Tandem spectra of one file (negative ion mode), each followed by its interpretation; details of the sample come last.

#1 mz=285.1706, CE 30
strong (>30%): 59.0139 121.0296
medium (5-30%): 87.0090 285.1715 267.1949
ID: Best ion formula, uncertain: C15H25O5-. Estimated probability 0.57. The spectrum may be mixed. Observed at 1181 s.
Assigned peaks: 285.1715 = C15H25O5- (precursor) | 121.0296 = C7H5O2- | 87.0090 = C3H3O3- | 59.0139 = C2H3O2-

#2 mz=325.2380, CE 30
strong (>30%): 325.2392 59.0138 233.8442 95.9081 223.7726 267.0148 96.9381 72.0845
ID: Best ion formula, uncertain: C19H33O4-. The spectrum may be mixed. Observed at 1216 s.

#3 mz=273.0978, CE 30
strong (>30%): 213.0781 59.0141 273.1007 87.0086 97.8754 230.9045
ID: Best ion formula, uncertain: C12H17O7-. The spectrum may be mixed. Observed at 1190 s.

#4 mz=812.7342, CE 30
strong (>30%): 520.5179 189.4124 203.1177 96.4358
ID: The ion is C49H98NO7-. A better scan would help confirm this. Observed at 1213 s.

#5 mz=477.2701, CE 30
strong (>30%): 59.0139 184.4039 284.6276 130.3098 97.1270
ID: Best ion formula, uncertain: C23H41O10-. A better scan would help confirm this. Some main peaks are unassigned, so the spectrum may be mixed. The spectrum may be mixed. Observed at 1216 s.

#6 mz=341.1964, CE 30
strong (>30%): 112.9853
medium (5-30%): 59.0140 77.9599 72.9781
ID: Best ion formula, uncertain: C18H29O6-. A better scan would help confirm this. Some main peaks are unassigned, so the spectrum may be mixed. The spectrum may be mixed. Observed at 1216 s.

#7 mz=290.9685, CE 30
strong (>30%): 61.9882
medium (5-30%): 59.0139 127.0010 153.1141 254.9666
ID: No confident formula. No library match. Observed at 1188 s.

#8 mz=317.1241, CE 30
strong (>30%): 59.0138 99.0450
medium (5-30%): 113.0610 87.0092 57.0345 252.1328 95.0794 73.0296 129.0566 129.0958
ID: Best ion formula, uncertain: C14H21O8-. Estimated probability 0.57. The spectrum may be mixed. Observed at 1183 s.
Assigned peaks: 129.0566 = C6H9O3- | 113.0610 = C6H9O2- | 99.0450 = C5H7O2- | 87.0092 = C3H3O3- | 73.0296 = C3H5O2- | 59.0138 = C2H3O2- | 57.0345 = C3H5O-

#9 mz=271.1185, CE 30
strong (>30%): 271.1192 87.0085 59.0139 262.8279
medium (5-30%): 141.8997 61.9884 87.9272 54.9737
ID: The ion is C13H19O6-. A better scan would help confirm this. The spectrum may be mixed. Observed at 1202 s.

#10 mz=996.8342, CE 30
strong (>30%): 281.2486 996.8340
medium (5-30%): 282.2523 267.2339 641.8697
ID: Ion C59H115NO8P-, likely [M-H]- of C59H116NO8P; structure open. Likely class: Glycerophospholipids. Estimated probability 0.88. Observed at 1211 s.
Assigned peaks: 996.8340 = C59H115NO8P- (precursor) | 281.2486 = C18H33O2-
Candidates for C59H116NO8P [M-H]-, with the chance of each: CCCCCCCCC=CCCCCCCCC(=O)OC(COCCCCCCCCCCCCCCCCCC)COP(=O)(O)OCCNC(=O)CCCCCCCCCCCCCCCCC, p=24% | CCCCCCCCC=CCCCCCCCC(=O)OC(COCCCCCCCCCCCCCCCCCCCC)COP(=O)(O)OCCNC(=O)CCCCCCCCCCCCCCC, p=13% | not listed, p=63%

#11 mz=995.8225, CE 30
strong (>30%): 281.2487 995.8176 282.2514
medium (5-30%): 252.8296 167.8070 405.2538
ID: Tentatively CCCCCCC=CCCCCCCCCCC(=O)OC(COC=CCCCCCCCCCCCCCCCCCCCCCCCCCC)COP(=O)(O)OCCNC(=O)CCCCCCC or a related isomer (C59H114NO8P, [M-H]-). Likely class: Glycerophospholipids. The selected precursor is its M+1 isotope peak. Estimated probability 0.52. Observed at 1205 s.

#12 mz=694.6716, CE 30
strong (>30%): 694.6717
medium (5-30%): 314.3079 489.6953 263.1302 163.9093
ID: Best ion formula, uncertain: C44H88NO4-. A better scan would help confirm this. Observed at 1190 s.

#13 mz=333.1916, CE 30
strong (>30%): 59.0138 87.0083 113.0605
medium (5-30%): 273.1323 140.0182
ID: Best ion formula, uncertain: C16H29O7-. Estimated probability 0.86. The spectrum may be mixed. Observed at 1209 s.
Assigned peaks: 113.0605 = C6H9O2- | 87.0083 = C3H3O3- | 59.0138 = C2H3O2-

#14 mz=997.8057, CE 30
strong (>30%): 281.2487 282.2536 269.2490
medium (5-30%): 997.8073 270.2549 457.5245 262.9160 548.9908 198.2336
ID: Ion C58H111NO9P-, likely [M-H]- of C58H112NO9P; structure open. The selected precursor is its M+1 isotope peak. Estimated probability 0.72. Observed at 1196 s.

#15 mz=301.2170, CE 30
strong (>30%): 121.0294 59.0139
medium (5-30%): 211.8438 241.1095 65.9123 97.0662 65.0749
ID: Best ion formula, uncertain: C20H29O2-. Estimated probability 0.82. The spectrum may be mixed. Observed at 1219 s.
Assigned peaks: 121.0294 = C7H5O2- | 97.0662 = C6H9O- | 59.0139 = C2H3O2-

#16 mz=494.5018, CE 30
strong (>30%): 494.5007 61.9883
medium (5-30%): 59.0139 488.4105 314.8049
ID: Best ion formula, uncertain: C33H65O2-. The selected precursor is its M+1 isotope peak. The spectrum may be mixed. Observed at 1185 s.

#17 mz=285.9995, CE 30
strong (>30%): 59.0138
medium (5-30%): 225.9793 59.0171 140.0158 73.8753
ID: Candidate ion formulas, none certain: C6H10ClN3O6P- (score 0.09, explains 70%). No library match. The spectrum may be mixed. Observed at 1187 s.

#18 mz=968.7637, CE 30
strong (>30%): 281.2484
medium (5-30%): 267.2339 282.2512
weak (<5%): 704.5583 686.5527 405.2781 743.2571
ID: Ion C56H107NO9P-, likely [M-H]- of C56H108NO9P; structure open. Likely class: Glycerophospholipids. Estimated probability 0.71. Observed at 1184 s.
Assigned peaks: 704.5583 = C39H79NO7P- | 281.2484 = C18H33O2-
Candidates for C56H108NO9P [M-H]-, with the chance of each: CCCCCCC=CCCCCCCCCCC(=O)OCC(COP(=O)(O)OCCNC(=O)CCCCCCCCCCCCCCC)OC(=O)CCCCCCCCCCCCCCCC, p=9% | CCCCCCCCC=CCCCCCCCC(=O)OC(COC(=O)CCCCCCCCCCCCCCCC)COP(=O)(O)OCCNC(=O)CCCCCCCCCCCCCCC, p=7% | not listed, p=84%

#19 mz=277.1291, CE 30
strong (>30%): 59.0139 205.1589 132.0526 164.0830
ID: The ion is C12H21O7-. A better scan would help confirm this. The spectrum may be mixed. Observed at 1196 s.

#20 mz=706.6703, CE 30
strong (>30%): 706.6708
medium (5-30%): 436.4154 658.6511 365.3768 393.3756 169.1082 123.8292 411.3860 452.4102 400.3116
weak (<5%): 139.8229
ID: A weak lead: Cer 45:1;O3, C45H89NO4, [M-H]-. Observed at 1190 s.

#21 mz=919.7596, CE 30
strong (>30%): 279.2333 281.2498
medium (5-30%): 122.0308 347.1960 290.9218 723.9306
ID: Best ion formula, uncertain: C56H103O9-. Estimated probability 0.55. Observed at 1205 s.
Assigned peaks: 279.2333 = C18H31O2-
Candidates for C55H102O7 [M+HCOO]-, with the chance of each: CCCCCC=CCC=CCCCCCCCC(=O)OCC(CO)OC(=O)CCCCCCCC(CCCCCCCCC)OC(=O)CCCCCCCCCCCCCCC, p=10% | CCCCCC=CCC=CCCCCCCCC(=O)OCC(CO)OC(=O)CCCCCC(CCCCCCCCCCC)OC(=O)CCCCCCCCCCCCCCC, p=4% | not listed, p=86%

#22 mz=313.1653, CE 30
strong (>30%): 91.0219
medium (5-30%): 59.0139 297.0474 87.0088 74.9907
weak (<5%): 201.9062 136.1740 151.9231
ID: The ion is C16H25O6-. This ion alone may not settle the call. Some main peaks are unassigned, so the spectrum may be mixed. The spectrum may be mixed. Observed at 1204 s.

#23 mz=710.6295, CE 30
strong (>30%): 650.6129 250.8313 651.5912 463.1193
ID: Best ion formula, uncertain: C43H84NO6-. Observed at 1199 s.

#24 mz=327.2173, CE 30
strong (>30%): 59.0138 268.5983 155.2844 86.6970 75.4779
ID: Best ion formula, uncertain: C18H31O5-. A better scan would help confirm this. The spectrum may be mixed. Observed at 1209 s.

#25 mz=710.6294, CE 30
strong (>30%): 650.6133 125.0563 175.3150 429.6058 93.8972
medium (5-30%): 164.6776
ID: Best ion formula, uncertain: C43H84NO6-. Observed at 1216 s.

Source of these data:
Organism: Caenorhabditis elegans
Instrument: Thermo Orbitrap ID-X Tribrid
Preparation in this study: ~5,000 day 1 adult worms, Folch extraction with LipidSplash standards; reversed phase C18 UHPLC (Accucore), Orbitrap ID-X, positive and negative ESI, data-dependent MS2.
Genotype: wild type
Material: whole worms (day 1 adults)
Medium: NGM plates with OP50, 51 mM NaCl
Method: negative mode lipidomics, C18
Time: day 1 adult
Project: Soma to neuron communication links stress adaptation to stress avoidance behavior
